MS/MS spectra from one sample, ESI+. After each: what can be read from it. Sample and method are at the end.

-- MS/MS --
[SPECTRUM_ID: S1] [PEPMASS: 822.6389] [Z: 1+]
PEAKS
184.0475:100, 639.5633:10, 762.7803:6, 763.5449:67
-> Ion formula probably C48H89NO7P+. This scan alone may not settle the call. Some main peaks are unassigned, so the spectrum may be mixed. RT = 21.8 min

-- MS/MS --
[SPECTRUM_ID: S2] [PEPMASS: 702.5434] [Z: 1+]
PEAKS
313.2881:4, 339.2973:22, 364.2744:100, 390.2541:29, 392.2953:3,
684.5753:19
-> Ion formula probably C39H77NO7P+. Class: Glycerophospholipids. Confidence 0.87. RT = 21.9 min.
Annotated peaks: 313.2881: C23H37+

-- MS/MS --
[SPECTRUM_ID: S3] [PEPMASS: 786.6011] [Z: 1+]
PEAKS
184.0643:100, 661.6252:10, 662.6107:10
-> Ion formula probably C44H85NO8P+. This scan alone may not settle the call. Confidence 0.73. RT = 21.9 min.
Annotated peaks: 662.6107: C42H80NO4+

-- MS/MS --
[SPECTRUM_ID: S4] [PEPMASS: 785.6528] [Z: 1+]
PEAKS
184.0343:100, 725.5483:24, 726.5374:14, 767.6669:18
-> Composition C45H90N2O6P+; not identified further. This scan alone may not settle the call. Some main peaks are unassigned, so the spectrum may be mixed. RT = 22.0 min

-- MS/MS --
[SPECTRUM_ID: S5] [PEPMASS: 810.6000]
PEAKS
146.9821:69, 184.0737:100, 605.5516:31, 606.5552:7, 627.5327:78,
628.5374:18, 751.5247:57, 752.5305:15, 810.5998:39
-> Composition C44H86NNaO8P+; not identified further. This scan alone may not settle the call. Confidence 0.92. RT = 22.1 min.
Annotated peaks: 146.9821: C2H5NaO4P+; 605.5516: C39H73O4+; 751.5247: C41H77NaO8P+; 810.5998: C44H86NNaO8P+ precursor

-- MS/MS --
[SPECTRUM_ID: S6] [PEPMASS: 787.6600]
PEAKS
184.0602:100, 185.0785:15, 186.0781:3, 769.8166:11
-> Ion formula probably C45H90N2O6P+. The selected precursor is its M+2 isotope peak. RT = 22.1 min

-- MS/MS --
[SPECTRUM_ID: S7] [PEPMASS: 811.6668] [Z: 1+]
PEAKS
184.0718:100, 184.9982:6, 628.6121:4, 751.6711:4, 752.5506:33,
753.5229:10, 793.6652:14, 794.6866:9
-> Ion formula probably C47H92N2O6P+. RT = 22.2 min

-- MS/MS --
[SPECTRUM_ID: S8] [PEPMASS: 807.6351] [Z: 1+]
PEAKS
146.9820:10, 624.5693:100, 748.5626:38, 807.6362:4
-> A weak lead: SM 40:2;O2, C45H89N2O6P, [M+Na]+. Confidence 0.51. RT = 22.4 min.
Annotated peaks: 146.9820: C2H5NaO4P+; 624.5693: C40H75NNaO2+; 748.5626: C42H80NNaO6P+; 807.6362: C45H89N2NaO6P+ precursor

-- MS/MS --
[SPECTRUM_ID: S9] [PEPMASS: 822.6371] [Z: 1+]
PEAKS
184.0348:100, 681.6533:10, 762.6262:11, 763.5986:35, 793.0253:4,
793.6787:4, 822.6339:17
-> Ion formula probably C48H89NO7P+. This scan alone may not settle the call. RT = 22.4 min

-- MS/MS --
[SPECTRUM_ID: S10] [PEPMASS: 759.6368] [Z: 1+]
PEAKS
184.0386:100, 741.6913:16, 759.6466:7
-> Composition C43H88N2O6P+; not identified further. This scan alone may not settle the call. RT = 22.4 min

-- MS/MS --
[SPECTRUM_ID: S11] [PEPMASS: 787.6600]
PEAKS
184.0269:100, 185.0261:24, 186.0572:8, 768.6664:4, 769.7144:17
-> Ion formula probably C45H90N2O6P+. The selected precursor is its M+2 isotope peak. RT = 22.5 min

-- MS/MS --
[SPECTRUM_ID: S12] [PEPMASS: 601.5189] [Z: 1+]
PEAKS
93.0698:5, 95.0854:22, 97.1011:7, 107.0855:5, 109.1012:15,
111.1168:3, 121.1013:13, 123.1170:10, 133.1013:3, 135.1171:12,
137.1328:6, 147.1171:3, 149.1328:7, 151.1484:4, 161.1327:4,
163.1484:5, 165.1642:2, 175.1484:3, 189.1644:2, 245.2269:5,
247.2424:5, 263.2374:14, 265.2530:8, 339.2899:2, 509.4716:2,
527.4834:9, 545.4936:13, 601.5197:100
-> Ion formula probably C39H69O4+. Confidence 0.85. RT = 22.6 min.
Annotated peaks: 93.0698: C7H9+; 95.0854: C7H11+; 97.1011: C7H13+; 107.0855: C8H11+; 109.1012: C8H13+; 111.1168: C8H15+; 121.1013: C9H13+; 123.1170: C9H15+; 133.1013: C10H13+; 135.1171: C10H15+; 137.1328: C10H17+; 147.1171: C11H15+; 149.1328: C11H17+; 151.1484: C11H19+; 161.1327: C12H17+; 163.1484: C12H19+; 165.1642: C12H21+; 175.1484: C13H19+; 189.1644: C14H21+; 245.2269: C18H29+; 247.2424: C18H31+; 263.2374: C18H31O+; 265.2530: C18H33O+; 339.2899: C21H39O3+; 509.4716: C36H61O+; 527.4834: C36H63O2+; 545.4936: C36H65O3+; 601.5197: C39H69O4+ precursor

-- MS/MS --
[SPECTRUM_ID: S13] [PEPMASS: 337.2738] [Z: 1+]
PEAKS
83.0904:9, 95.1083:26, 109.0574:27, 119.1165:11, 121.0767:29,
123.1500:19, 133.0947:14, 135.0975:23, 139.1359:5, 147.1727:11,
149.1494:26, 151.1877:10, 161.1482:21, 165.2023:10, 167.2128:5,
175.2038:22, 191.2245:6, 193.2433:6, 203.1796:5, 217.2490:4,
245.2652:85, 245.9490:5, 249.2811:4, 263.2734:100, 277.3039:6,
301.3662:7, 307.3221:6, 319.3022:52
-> Ion formula probably C21H37O3+. RT = 22.6 min

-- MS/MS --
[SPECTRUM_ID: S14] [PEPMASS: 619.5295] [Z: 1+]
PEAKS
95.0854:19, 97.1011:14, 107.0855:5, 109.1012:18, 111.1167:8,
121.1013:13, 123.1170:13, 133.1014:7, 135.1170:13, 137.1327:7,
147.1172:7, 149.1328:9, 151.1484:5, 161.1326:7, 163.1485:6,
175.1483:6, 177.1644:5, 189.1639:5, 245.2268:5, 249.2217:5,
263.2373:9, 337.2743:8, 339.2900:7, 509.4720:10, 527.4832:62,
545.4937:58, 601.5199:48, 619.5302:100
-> Ion formula probably C39H71O5+. RT = 22.6 min.
Annotated peaks: 95.0854: C7H11+; 97.1011: C7H13+; 107.0855: C8H11+; 109.1012: C8H13+; 111.1167: C8H15+; 121.1013: C9H13+; 123.1170: C9H15+; 133.1014: C10H13+; 135.1170: C10H15+; 137.1327: C10H17+; 147.1172: C11H15+; 149.1328: C11H17+; 151.1484: C11H19+; 161.1326: C12H17+; 163.1485: C12H19+; 175.1483: C13H19+; 177.1644: C13H21+; 189.1639: C14H21+; 245.2268: C18H29+; 249.2217: C17H29O+; 263.2373: C18H31O+; 337.2743: C21H37O3+; 339.2900: C21H39O3+; 509.4720: C36H61O+; 527.4832: C36H63O2+; 545.4937: C36H65O3+; 601.5199: C39H69O4+; 619.5302: C39H71O5+ precursor

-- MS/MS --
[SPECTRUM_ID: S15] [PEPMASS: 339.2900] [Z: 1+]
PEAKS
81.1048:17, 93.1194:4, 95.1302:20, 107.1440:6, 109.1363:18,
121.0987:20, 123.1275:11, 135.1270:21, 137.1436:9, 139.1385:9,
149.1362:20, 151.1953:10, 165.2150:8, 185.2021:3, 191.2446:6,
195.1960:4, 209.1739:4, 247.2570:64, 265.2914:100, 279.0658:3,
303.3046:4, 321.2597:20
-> Ion formula probably C21H39O3+. This scan alone may not settle the call. RT = 22.6 min

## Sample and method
Acquired on: LTQ Velos ETD
Preparation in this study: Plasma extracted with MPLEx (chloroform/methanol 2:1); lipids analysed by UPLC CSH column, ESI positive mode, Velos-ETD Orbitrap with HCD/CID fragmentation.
Method: LC-MS/MS lipidomics, positive mode
Run type: pooled QC
Data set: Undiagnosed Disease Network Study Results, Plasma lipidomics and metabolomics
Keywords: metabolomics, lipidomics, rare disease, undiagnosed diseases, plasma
